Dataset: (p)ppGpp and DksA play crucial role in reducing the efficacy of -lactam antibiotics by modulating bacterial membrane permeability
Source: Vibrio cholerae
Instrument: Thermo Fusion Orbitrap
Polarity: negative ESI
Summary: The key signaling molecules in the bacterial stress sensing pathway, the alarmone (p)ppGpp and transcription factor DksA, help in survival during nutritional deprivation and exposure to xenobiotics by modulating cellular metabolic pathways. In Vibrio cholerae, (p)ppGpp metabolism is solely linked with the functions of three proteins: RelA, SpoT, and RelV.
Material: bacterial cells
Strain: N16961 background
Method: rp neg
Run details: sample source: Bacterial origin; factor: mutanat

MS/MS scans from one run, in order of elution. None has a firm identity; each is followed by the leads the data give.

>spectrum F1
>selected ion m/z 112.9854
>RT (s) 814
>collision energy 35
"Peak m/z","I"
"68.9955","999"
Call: Likely Trifluoroacetic acid, O=C(O)C(F)(F)F (C2HF3O2, [M-H]-). This scan alone may not settle the call.
Peaks: m/z 68.9955 CF3- (loss of CO2)
Chance of each structure for C2HF3O2 [M-H]-: Trifluoroacetic acid, O=C(O)C(F)(F)F: 77%; other: 23%

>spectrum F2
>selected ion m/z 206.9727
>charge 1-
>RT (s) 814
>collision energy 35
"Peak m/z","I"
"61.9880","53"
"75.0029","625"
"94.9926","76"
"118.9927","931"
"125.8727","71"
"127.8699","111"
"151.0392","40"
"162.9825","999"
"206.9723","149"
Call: Likely inorganic or metal-containing ion. This scan alone may not settle the call.

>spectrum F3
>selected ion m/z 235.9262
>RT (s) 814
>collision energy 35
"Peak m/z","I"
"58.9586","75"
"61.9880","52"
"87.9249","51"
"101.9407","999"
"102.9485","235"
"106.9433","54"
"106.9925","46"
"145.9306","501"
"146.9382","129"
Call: Likely inorganic or metal-containing ion.

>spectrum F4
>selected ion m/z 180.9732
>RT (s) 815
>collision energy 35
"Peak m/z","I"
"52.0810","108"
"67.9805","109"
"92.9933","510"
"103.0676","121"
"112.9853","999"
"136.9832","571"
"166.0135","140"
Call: Likely inorganic or metal-containing ion.

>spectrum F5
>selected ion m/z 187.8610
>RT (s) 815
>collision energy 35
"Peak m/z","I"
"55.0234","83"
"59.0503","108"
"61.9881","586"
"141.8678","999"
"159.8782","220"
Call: Likely inorganic or metal-containing ion.

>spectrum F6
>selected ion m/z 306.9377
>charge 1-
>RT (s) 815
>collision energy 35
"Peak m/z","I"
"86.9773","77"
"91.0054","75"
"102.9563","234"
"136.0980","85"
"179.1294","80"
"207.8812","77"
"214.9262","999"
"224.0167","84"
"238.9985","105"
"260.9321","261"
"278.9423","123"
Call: Likely inorganic or metal-containing ion.

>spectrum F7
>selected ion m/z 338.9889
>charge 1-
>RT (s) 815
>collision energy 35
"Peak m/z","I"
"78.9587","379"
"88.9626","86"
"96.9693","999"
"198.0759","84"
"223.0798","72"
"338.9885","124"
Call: Tentatively Fosfructose, O=P(O)(O)OCC1OC(O)(COP(=O)(O)O)C(O)C1O or a related isomer (C6H14O12P2, [M-H]-).
Peaks: m/z 338.9885 C6H13O12P2- (precursor); m/z 96.9693 H2O4P-; m/z 78.9587 O3P-
Chance of each structure for C6H14O12P2 [M-H]-: Fosfructose, O=P(O)(O)OCC1OC(O)(COP(=O)(O)O)C(O)C1O: 34%; Fructose 2,6-bisphosphate, O=P(O)(O)OCC1OC(CO)(OP(=O)(O)O)C(O)C1O: 11%; Glucose-1,6-diphosphate, O=P(O)(O)OCC1OC(OP(=O)(O)O)C(O)C(O)C1O: 10%; 1,6-di-O-phosphono-fructose, O=C(COP(=O)(O)O)C(O)C(O)C(O)COP(=O)(O)O: 6%; other: 39%

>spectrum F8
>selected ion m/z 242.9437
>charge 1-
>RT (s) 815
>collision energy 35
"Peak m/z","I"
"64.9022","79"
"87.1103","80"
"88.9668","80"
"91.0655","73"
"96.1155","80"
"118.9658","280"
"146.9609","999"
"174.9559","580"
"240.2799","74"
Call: Likely inorganic or metal-containing ion. This scan alone may not settle the call.

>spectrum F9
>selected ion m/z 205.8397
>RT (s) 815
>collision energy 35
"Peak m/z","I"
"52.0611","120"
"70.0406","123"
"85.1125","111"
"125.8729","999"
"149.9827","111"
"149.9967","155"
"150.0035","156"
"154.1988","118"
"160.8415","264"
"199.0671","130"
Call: Likely inorganic or metal-containing ion.

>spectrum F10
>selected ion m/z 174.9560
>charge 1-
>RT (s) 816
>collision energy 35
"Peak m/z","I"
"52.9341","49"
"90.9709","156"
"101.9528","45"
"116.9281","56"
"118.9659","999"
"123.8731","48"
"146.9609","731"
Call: Likely calcium adduct ion: CaC3H3O6-.

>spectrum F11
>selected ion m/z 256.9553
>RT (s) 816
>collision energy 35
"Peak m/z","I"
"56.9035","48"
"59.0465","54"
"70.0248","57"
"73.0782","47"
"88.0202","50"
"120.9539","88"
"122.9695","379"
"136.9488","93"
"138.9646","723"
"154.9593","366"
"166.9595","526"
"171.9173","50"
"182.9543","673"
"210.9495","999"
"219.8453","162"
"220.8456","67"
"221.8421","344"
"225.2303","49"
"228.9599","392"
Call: Likely inorganic or metal-containing ion.

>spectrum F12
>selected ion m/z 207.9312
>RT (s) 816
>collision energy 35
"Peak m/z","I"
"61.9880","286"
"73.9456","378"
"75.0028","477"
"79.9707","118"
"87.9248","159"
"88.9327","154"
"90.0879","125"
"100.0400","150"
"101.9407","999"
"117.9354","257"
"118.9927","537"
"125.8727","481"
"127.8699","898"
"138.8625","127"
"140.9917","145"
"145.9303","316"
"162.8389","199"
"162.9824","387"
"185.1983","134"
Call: Likely inorganic or metal-containing ion.

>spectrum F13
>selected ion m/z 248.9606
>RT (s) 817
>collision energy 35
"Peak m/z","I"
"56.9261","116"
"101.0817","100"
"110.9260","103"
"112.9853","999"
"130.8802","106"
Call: Likely inorganic or metal-containing ion.

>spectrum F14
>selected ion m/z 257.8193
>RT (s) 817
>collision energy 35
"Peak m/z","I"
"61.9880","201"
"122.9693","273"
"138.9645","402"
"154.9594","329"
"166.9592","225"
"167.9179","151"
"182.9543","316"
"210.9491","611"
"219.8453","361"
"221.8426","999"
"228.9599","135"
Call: Likely inorganic or metal-containing ion.

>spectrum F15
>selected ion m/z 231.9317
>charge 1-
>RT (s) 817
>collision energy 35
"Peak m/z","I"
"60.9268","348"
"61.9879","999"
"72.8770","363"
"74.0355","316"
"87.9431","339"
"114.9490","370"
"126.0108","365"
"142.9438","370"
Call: Likely inorganic or metal-containing ion.

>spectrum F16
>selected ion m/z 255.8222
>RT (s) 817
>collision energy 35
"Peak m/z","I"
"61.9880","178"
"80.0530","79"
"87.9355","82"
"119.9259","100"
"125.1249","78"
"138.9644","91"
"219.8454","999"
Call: Likely inorganic or metal-containing ion.

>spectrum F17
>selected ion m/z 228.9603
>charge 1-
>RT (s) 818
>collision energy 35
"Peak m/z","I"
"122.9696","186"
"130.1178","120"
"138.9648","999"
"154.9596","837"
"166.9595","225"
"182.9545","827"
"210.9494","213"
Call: Likely inorganic or metal-containing ion.

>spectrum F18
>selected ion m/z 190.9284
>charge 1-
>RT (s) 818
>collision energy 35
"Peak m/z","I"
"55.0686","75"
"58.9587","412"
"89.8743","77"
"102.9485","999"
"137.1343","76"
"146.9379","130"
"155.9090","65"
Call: Likely inorganic or metal-containing ion.

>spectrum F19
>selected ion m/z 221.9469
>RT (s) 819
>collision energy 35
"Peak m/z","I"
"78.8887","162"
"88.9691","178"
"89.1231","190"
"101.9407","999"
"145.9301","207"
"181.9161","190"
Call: Likely inorganic or metal-containing ion. This scan alone may not settle the call.
